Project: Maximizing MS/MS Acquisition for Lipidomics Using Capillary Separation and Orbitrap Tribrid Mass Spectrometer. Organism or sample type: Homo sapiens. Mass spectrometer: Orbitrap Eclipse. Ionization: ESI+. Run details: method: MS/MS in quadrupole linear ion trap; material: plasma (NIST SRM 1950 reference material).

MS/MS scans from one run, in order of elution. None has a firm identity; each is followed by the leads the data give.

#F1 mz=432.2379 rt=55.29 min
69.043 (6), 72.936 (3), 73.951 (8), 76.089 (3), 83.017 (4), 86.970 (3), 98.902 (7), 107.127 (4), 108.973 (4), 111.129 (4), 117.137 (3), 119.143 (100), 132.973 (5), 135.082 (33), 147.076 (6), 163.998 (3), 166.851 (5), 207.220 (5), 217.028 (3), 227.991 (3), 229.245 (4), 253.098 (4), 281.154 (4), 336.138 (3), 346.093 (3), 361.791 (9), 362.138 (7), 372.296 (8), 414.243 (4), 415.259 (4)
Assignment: Best ion formula, uncertain: C24H34NO6+. Another ion of the same compound would help confirm this. Some main peaks are unassigned, so the spectrum may be mixed.

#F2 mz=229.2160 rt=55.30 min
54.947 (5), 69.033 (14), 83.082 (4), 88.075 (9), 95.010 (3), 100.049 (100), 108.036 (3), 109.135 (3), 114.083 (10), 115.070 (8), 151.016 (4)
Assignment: Unknown.

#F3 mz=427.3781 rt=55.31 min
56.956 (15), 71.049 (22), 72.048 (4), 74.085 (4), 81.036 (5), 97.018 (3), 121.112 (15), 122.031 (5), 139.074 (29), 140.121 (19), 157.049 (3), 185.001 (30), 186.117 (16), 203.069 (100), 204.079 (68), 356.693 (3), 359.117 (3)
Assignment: Best ion formula, uncertain: C26H51O4+.
